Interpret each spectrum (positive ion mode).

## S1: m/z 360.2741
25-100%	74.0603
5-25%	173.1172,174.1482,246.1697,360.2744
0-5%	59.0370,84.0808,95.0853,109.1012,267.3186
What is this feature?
Ion formula probably C19H38NO5+. This scan alone may not settle the call. Confidence 0.72. RT = 3.9 min.
Assigned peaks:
  360.2744 = C19H38NO5+ (precursor)
  246.1697 = C12H24NO4+
  174.1482 = C9H20NO2+
  173.1172 = C9H17O3+
  109.1012 = C8H13+
  95.0853 = C7H11+
  74.0603 = C3H8NO+

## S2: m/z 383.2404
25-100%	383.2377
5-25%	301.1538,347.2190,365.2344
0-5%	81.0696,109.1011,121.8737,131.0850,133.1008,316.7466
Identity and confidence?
Mass differences fit 2 H2O to 347.2190. By mass alone: 133.1008 C10H13+, 131.0850 C10H11+, 109.1011 C8H13+, 81.0696 C6H9+. RT = 4.0 min

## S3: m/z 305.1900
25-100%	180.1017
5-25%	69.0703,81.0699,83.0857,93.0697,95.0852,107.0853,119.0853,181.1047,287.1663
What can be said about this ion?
By mass alone: 119.0853 C9H11+, 107.0853 C8H11+, 95.0852 C7H11+, 93.0697 C7H9+, 83.0857 C6H11+, 81.0699 C6H9+, 69.0703 C5H9+. RT = 3.9 min

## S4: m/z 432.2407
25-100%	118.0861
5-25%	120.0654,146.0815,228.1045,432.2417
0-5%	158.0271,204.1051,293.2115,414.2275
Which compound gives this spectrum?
Ranked ion formulas (unconfirmed): C21H38NO6S+ (95% of fragment height). Top candidate: [M+H]+ of C21H37NO6S. Under C21H38NO6S+: fragment formulas: 228.1045 C11H18NO2S+, 204.1051 C9H18NO2S+, 158.0271 C6H8NO2S+, 146.0815 C6H12NO3+, 120.0654 C4H10NO3+, 118.0861 C5H12NO2+. RT = 4.0 min

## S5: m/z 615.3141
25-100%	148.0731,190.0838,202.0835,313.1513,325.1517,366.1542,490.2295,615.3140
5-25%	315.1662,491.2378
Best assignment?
Tentatively Urobilinogen, CCC1=C(C)C(Cc2[nH]c(Cc3[nH]c(CC4NC(=O)C(C)=C4CC)c(C)c3CCC(=O)O)c(CCC(=O)O)c2C)NC1=O (C33H44N4O6, [M+Na]+). Likely class: Tetrapyrroles and derivatives. Confidence 0.64. RT = 3.9 min.
Assigned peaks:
  615.3140 = C33H44N4NaO6+ (precursor)
  490.2295 = C26H33N3NaO5+
  315.1662 = C13H23N4O5+
  202.0835 = C10H13NNaO2+
  190.0838 = C9H13NNaO2+
  148.0731 = C7H11NNaO+
Ranked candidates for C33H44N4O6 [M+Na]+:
  0.64 Urobilinogen, CCC1=C(C)C(Cc2[nH]c(Cc3[nH]c(CC4NC(=O)C(C)=C4CC)c(C)c3CCC(=O)O)c(CCC(=O)O)c2C)NC1=O
  0.04 CCC1=C(C)C(Cc2[nH]c(Cc3[nH]c(CC4NC(=O)C(CC)=C4C)c(C)c3CCC(=O)O)c(CCC(=O)O)c2C)NC1=O
  0.32 other

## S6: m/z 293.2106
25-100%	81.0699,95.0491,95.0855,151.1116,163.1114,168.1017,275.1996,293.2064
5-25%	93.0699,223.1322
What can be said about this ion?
Mass differences fit H2O to 275.1996. By mass alone: 151.1116 C10H15O+, 95.0855 C7H11+, 95.0491 C6H7O+, 93.0699 C7H9+, 81.0699 C6H9+. RT = 4.0 min

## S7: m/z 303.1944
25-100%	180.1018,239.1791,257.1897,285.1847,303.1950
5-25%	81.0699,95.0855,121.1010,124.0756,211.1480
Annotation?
The ion is C19H27O3+. This scan alone may not settle the call. Confidence 0.94. RT = 3.9 min.
Assigned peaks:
  303.1950 = C19H27O3+ (precursor)
  285.1847 = C19H25O2+ (H2O lost)
  257.1897 = C18H25O+ (CH2O2 lost)
  239.1791 = C18H23+ (CH2O2 + H2O lost)
  211.1480 = C16H19+ (C3H8O3 lost)
  121.1010 = C9H13+
  95.0855 = C7H11+
  81.0699 = C6H9+

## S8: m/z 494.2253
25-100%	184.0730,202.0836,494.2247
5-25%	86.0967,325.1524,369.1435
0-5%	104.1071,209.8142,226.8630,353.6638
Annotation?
By mass alone: 86.0967 C5H12N+. Ranked ion formulas (unconfirmed): C25H33N3NaO6+ (82% of fragment height). RT = 3.8 min

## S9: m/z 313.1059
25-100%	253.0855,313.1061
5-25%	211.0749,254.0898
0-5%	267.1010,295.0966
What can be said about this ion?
Ion formula probably C18H17O5+. Confidence 0.63. RT = 3.9 min.
Assigned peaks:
  313.1061 = C18H17O5+ (precursor)
  253.0855 = C16H13O3+ (C2H4O2 lost)
  211.0749 = C14H11O2+
Ranked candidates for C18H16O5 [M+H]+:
  0.26 Combretastatin D-1, O=C1CCc2ccc(O)c(c2)Oc2ccc(cc2)C2OC2CO1
  0.04 O=C1CCc2ccc(O)c(c2)Oc2cccc(c2)C2OC2CO1
  0.70 other

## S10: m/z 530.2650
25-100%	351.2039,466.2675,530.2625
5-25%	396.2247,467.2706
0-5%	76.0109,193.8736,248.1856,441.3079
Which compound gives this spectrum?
Ranked ion formulas (unconfirmed): C21H45N3O8PS+ (80% of fragment height); C26H41N3NaO5S+ (80% of fragment height). RT = 3.9 min

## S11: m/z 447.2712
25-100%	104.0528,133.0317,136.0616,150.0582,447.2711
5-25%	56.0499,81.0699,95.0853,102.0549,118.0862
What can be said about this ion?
Ion formula probably C24H40NaO6+. Much of the strong signal is not assigned to this ion. RT = 4.0 min

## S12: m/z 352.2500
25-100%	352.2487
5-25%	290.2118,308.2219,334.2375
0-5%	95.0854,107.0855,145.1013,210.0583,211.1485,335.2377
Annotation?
Ion formula probably C20H34NO4+. Confidence 0.79. RT = 3.9 min.
Assigned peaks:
  352.2487 = C20H34NO4+ (precursor)
  334.2375 = C20H32NO3+ (H2O lost)
  308.2219 = C18H30NO3+ (C2H4O lost)
  290.2118 = C18H28NO2+ (C2H6O2 lost)
  145.1013 = C11H13+
  107.0855 = C8H11+
  95.0854 = C7H11+

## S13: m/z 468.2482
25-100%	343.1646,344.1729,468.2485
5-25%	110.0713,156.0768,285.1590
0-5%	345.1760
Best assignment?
Ion formula probably C26H34N3O5+. This spectrum alone may not be enough to confirm it. Confidence 0.65. RT = 3.9 min.
Assigned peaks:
  468.2485 = C26H34N3O5+ (precursor)
  344.1729 = C19H24N2O4+•
  343.1646 = C19H23N2O4+
  285.1590 = C17H21N2O2+
  156.0768 = C6H10N3O2+
  110.0713 = C5H8N3+

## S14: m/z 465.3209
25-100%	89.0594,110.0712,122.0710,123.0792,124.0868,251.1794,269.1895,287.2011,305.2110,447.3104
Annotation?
Ion formula probably C27H45O6+. This scan alone may not settle the call. Confidence 0.78. RT = 3.8 min.
Assigned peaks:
  447.3104 = C27H43O5+ (H2O lost)
  305.2110 = C19H29O3+
  287.2011 = C19H27O2+
  251.1794 = C19H23+
Ranked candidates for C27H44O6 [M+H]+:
  0.11 CC1COC2(OC3CC4C5CC(O)C6CC(O)CCC6(C)C5CCC4(C)C3C2C)C(O)C1O
  0.89 other

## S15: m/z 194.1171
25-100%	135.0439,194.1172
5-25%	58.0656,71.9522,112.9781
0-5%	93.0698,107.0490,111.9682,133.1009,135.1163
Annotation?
Ion C11H16NO2+, likely [M]+ of C11H16NO2; structure open. Confidence 0.78. RT = 3.9 min.
Assigned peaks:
  194.1172 = C11H16NO2+ (precursor)
  135.1163 = C10H15+ (CHNO2 lost)
  135.0439 = C8H7O2+ (C3H9N lost)
  133.1009 = C10H13+ (CH3NO2 lost)
  107.0490 = C7H7O+ (C4H9NO lost)
  93.0698 = C7H9+
  58.0656 = C3H8N+
Ranked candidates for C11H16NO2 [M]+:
  0.48 (4-carboxyphenyl)methyl-trimethylazanium, C[N+](C)(C)Cc1ccc(C(=O)O)cc1
  0.03 (3-carboxyphenyl)methyl-trimethylazanium, C[N+](C)(C)Cc1cccc(C(=O)O)c1
  0.49 other

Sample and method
Sample origin: Mus musculus
Mass spectrometer: Q Exactive
Preparation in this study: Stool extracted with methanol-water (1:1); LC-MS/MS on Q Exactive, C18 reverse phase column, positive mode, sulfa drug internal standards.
Sample: sleep: ad libitum; material: stool; method: C18 reverse phase, positive mode, Q Exactive; extract: methanol-water (1:1); latitude and longitude as deposited: 42.06 N, 87.67 W; strain: C57BL/6N; treatment: BBS (control); time: surgery
Project: ONR Primary - Stool
